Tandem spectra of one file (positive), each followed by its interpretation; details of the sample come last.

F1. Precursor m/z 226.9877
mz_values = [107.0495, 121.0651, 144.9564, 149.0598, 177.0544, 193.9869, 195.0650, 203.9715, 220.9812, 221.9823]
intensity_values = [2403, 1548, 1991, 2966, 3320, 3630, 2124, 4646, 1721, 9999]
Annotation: Probably not a sample metabolite as such: iron adduct ion, FeC7H9NO4+. tR 0.5 min.

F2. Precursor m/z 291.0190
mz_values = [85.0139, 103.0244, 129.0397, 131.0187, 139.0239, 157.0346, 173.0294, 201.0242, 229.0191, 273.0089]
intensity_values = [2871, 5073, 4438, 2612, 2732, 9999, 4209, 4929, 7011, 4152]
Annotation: Neutral losses: H2O to 273.0089. tR 0.8 min.

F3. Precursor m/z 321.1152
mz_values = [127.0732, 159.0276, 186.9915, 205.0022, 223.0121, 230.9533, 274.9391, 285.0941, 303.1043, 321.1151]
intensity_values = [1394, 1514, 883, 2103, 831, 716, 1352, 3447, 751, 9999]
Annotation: Neutral losses: H2O to 303.1043, 2 H2O to 285.0941. tR 1.0 min.

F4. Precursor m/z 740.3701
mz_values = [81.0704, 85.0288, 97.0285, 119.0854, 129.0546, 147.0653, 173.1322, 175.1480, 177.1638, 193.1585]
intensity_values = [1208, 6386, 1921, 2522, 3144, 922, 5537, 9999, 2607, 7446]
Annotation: Tentative formulas, best first: C33H58NO17+ (100% of fragment height). If right, neutral C33H54O17, [M+NH4]+. Assuming C33H58NO17+: main product ions: 193.1585 C13H21O+, 177.1638 C13H21+, 175.1480 C13H19+, 173.1322 C13H17+, 147.0653 C6H11O4+, 129.0546 C6H9O3+, 119.0854 C9H11+, 97.0285 C5H5O2+, 85.0288 C4H5O2+, 81.0704 C6H9+. tR 3.0 min.

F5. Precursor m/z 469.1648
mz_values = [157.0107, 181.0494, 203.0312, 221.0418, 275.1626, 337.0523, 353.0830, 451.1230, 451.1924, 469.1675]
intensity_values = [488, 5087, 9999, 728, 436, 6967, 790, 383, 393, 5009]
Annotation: Unassigned. tR 3.0 min.

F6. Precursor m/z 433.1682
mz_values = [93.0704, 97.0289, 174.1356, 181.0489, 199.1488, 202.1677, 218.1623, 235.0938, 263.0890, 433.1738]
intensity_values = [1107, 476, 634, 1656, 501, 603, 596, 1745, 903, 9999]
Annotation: Low-mass fragments fit 97.0289 C5H5O2+, 93.0704 C7H9+. tR 3.1 min.

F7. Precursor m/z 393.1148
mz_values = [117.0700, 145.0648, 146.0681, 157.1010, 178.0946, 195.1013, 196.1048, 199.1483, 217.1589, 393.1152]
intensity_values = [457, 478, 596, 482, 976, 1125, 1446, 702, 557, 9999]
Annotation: Low-mass fragments fit 157.1010 C12H13+, 117.0700 C9H9+. tR 3.1 min.

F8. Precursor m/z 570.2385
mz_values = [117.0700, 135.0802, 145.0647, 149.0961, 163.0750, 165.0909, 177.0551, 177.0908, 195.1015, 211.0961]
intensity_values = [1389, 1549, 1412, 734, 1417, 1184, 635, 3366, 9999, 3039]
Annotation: C23H40NO15+; most likely C23H36O15 as [M+NH4]+. No structure assigned. Class: Prenol lipids. A better scan would help confirm this. tR 3.2 min.
Peak assignments: 117.0700 C9H9+ | 135.0802 C9H11O+ | 145.0647 C10H9O+ | 149.0961 C10H13O+ | 163.0750 C10H11O2+ | 165.0909 C10H13O2+ | 177.0551 C10H9O3+ | 177.0908 C11H13O2+ | 195.1015 C11H15O3+ | 211.0961 C11H15O4+

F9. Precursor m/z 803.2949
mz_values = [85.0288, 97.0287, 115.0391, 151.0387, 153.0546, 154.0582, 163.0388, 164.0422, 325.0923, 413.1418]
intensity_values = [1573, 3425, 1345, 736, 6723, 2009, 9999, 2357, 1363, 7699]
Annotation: Low-mass fragments fit 153.0546 C8H9O3+, 151.0387 C8H7O3+, 115.0391 C5H7O3+, 97.0287 C5H5O2+, 85.0288 C4H5O2+. tR 3.3 min.

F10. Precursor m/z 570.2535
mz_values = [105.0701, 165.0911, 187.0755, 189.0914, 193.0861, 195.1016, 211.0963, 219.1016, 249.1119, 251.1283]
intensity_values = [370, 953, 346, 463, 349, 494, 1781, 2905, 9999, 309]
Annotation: C27H40NO12+; most likely C27H36O12 as [M+NH4]+. No structure assigned. Class: Lignan glycosides. tR 3.3 min.
Candidates for C27H36O12 [M+NH4]+, with the chance of each: Lyoniside, COc1cc(C2c3c(cc(OC)c(O)c3OC)CC(CO)C2COC2OCC(O)C(O)C2O)cc(OC)c1O: 30% | other: 70%
Peak assignments: 165.0911 C10H13O2+ | 189.0914 C12H13O2+ | 195.1016 C11H15O3+ | 211.0963 C11H15O4+ | 219.1016 C13H15O3+ | 249.1119 C14H17O4+

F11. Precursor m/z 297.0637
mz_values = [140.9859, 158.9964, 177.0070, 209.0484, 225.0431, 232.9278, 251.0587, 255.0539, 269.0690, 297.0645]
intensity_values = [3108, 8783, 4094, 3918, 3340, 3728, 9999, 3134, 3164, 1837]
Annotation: Neutral losses: CO to 269.0690, C2H2O to 255.0539, CH2O2 to 251.0587. tR 3.5 min.

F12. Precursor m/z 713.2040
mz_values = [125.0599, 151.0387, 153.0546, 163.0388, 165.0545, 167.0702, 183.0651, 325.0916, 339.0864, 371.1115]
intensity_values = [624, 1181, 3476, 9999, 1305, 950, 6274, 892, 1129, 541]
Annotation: Tentative formulas, best first: C33H38NaO16+ (97% of fragment height). Low-mass fragments fit 153.0546 C8H9O3+, 151.0387 C8H7O3+, 125.0599 C7H9O2+. tR 3.6 min.

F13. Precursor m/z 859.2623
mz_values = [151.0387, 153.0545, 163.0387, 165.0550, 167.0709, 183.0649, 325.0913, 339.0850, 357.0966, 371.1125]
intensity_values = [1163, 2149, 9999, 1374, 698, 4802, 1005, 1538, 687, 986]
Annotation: Low-mass fragments fit 167.0709 C9H11O3+, 153.0545 C8H9O3+, 151.0387 C8H7O3+. tR 3.6 min.

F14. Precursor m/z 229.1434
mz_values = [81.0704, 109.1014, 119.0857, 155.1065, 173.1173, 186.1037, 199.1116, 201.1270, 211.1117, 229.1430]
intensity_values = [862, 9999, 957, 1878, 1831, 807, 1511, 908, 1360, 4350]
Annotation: C12H21O4+; most likely C12H20O4 as [M+H]+. No structure assigned. tR 3.7 min.
Peak assignments: 81.0704 C6H9+ (loss of C6H12O4) | 109.1014 C8H13+ (loss of C4H8O4) | 119.0857 C9H11+ (loss of C3H10O4) | 155.1065 C9H15O2+ (loss of C3H6O2) | 173.1173 C9H17O3+ (loss of C3H4O) | 229.1430 C12H21O4+ precursor

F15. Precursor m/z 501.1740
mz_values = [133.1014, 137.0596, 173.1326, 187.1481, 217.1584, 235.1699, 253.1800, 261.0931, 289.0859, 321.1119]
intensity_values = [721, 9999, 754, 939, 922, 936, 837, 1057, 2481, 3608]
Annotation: Tentative composition C26H29O10+. This ion alone may not settle the call. tR 3.7 min.
Peak assignments: 133.1014 C10H13+ | 137.0596 C8H9O2+ | 173.1326 C13H17+ | 187.1481 C14H19+ | 217.1584 C15H21O+ | 235.1699 C15H23O2+ | 289.0859 C19H13O3+ | 321.1119 C20H17O4+ (loss of C6H12O6)

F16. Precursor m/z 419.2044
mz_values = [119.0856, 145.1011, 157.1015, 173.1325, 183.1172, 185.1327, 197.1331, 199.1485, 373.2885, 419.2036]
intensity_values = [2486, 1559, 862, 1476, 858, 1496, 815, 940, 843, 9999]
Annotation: Low-mass fragments fit 173.1325 C13H17+, 157.1015 C12H13+, 145.1011 C11H13+, 119.0856 C9H11+. tR 3.7 min.

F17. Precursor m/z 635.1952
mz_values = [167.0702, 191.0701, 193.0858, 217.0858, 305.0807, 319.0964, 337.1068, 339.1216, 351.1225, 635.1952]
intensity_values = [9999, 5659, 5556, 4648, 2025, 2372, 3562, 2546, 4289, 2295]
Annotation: Tentative composition C30H35O15+. tR 3.8 min.
Candidates for C30H34O15 [M+H]+, with the chance of each: COc1cc(C2Oc3c(OC)cc(C=CC=O)cc3C2COC2OC(COC(=O)CC(=O)O)C(O)C(O)C2O)cc(OC)c1O (in silico): 13% | other: 87%
Peak assignments: 167.0702 C9H11O3+ | 191.0701 C11H11O3+ | 193.0858 C11H13O3+ | 217.0858 C13H13O3+ | 305.0807 C19H13O4+ | 319.0964 C20H15O4+ | 337.1068 C20H17O5+ | 351.1225 C21H19O5+ | 635.1952 C30H35O15+ precursor

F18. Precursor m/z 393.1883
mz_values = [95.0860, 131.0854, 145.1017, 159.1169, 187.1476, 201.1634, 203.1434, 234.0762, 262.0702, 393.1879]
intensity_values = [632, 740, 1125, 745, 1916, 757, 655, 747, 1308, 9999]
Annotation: Tentative composition C19H30NaO7+. This ion alone may not settle the call. tR 3.8 min.
Peak assignments: 95.0860 C7H11+ | 131.0854 C10H11+ | 145.1017 C11H13+ | 159.1169 C12H15+ | 187.1476 C14H19+ | 201.1634 C15H21+ (loss of C4H9NaO7) | 203.1434 C14H19O+ (loss of C5H11NaO6) | 393.1879 C19H30NaO7+ precursor

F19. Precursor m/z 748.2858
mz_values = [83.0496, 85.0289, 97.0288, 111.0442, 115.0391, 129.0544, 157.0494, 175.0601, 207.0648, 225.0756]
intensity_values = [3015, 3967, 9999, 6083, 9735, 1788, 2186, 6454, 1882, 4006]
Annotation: Low-mass fragments fit 157.0494 C7H9O4+, 129.0544 C6H9O3+, 115.0391 C5H7O3+, 111.0442 C6H7O2+, 97.0288 C5H5O2+, 85.0289 C4H5O2+, 83.0496 C5H7O+. tR 3.8 min.

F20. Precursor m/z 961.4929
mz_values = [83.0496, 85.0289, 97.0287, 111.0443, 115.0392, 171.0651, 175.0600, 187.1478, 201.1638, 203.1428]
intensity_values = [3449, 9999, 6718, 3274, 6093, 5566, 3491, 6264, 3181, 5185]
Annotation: Low-mass fragments fit 115.0392 C5H7O3+, 111.0443 C6H7O2+, 97.0287 C5H5O2+, 85.0289 C4H5O2+, 83.0496 C5H7O+. tR 3.9 min.

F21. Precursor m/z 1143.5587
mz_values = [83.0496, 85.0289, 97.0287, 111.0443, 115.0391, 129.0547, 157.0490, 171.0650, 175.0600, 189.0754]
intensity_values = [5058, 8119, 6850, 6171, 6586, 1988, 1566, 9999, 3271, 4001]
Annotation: Tentative composition C56H87O24+. Class: Prenol lipids. tR 4.0 min.
Peak assignments: 83.0496 C5H7O+ | 85.0289 C4H5O2+ | 97.0287 C5H5O2+ | 111.0443 C6H7O2+ | 115.0391 C5H7O3+ | 129.0547 C6H9O3+ | 157.0490 C7H9O4+ | 171.0650 C8H11O4+ | 175.0600 C7H11O5+ | 189.0754 C8H13O5+

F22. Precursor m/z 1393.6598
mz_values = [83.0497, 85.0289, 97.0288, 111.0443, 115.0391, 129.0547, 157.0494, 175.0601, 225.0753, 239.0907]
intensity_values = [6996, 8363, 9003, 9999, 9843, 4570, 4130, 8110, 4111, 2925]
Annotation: Tentative composition C66H105O31+. tR 4.0 min.
Peak assignments: 83.0497 C5H7O+ | 85.0289 C4H5O2+ | 97.0288 C5H5O2+ | 111.0443 C6H7O2+ | 115.0391 C5H7O3+ | 129.0547 C6H9O3+ | 157.0494 C7H9O4+ | 175.0601 C7H11O5+ | 225.0753 C11H13O5+ | 239.0907 C12H15O5+

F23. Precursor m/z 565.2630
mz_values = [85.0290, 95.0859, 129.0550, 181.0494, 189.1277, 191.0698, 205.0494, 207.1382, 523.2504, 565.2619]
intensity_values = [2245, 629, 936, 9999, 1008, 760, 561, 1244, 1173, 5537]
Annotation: Tentative formulas, best first: C29H41O11+ (69% of fragment height). If right, neutral C29H40O11, [M+H]+. Assuming C29H41O11+: fragment formulas: 207.1382 C13H19O2+, 205.0494 C11H9O4+, 191.0698 C11H11O3+, 189.1277 C13H17O+, 181.0494 C9H9O4+, 129.0550 C6H9O3+, 95.0859 C7H11+, 85.0290 C4H5O2+. tR 4.0 min.

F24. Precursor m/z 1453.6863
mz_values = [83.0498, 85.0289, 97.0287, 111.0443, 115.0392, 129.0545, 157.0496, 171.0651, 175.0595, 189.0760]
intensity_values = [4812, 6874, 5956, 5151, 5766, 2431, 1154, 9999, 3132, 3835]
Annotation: Low-mass fragments fit 157.0496 C7H9O4+, 129.0545 C6H9O3+, 115.0392 C5H7O3+, 111.0443 C6H7O2+, 97.0287 C5H5O2+, 85.0289 C4H5O2+. tR 4.1 min.

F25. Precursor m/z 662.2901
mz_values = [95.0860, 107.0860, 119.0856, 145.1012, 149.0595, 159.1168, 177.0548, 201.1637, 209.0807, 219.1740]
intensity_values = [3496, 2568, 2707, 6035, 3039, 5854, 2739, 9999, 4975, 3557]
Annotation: Low-mass fragments fit 159.1168 C12H15+, 145.1012 C11H13+, 119.0856 C9H11+, 107.0860 C8H11+, 95.0860 C7H11+. tR 4.2 min.

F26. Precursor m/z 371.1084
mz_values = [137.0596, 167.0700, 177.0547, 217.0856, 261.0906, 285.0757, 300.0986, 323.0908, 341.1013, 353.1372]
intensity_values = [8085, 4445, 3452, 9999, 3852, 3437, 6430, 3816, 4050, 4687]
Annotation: No annotation. tR 4.2 min.

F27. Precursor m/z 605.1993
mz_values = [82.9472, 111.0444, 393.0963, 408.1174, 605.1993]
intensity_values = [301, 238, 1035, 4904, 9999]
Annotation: C31H34NaO11+; most likely C31H34O11 as [M+Na]+. No structure assigned. tR 4.3 min.
Candidates for C31H34O11 [M+Na]+, with the chance of each: buddlenol A, COc1cc(C(O)C(CO)Oc2c(OC)cc(C3Oc4c(OC)cc(C=CC=O)cc4C3CO)cc2OC)ccc1O: 47% | other: 53%
Peak assignments: 111.0444 C6H7O2+ | 393.0963 C22H17O7+ | 408.1174 C21H21NaO7+• | 605.1993 C31H34NaO11+ precursor

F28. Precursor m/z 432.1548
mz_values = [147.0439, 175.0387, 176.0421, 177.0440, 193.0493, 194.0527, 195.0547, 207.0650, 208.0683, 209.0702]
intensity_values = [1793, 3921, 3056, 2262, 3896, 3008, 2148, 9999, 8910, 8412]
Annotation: No annotation. tR 4.7 min.

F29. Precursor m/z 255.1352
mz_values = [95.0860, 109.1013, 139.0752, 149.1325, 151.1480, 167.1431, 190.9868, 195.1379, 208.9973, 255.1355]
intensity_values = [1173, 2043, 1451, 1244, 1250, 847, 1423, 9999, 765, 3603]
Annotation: Low-mass fragments fit 167.1431 C11H19O+, 151.1480 C11H19+, 149.1325 C11H17+, 109.1013 C8H13+, 95.0860 C7H11+. tR 4.9 min.

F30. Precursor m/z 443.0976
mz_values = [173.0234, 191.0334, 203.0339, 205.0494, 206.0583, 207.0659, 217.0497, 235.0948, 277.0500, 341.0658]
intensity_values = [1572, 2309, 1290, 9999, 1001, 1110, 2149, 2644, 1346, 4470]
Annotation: Tentative composition C22H19O10+. tR 4.9 min.
Peak assignments: 191.0334 C10H7O4+ | 203.0339 C11H7O4+ | 205.0494 C11H9O4+ | 206.0583 C11H10O4+• | 207.0659 C11H11O4+ | 217.0497 C12H9O4+ | 277.0500 C17H9O4+ (loss of C5H10O6) | 341.0658 C18H13O7+ (loss of C4H6O3)

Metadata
Organism or sample type: Stachytarpheta cayennensis
Instrument: Q Exactive
Method: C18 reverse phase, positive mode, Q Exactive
Extract: methanol-water (4:1)
Latitude and longitude as deposited: 21.62 N, 158.02 W
Material: plant
Data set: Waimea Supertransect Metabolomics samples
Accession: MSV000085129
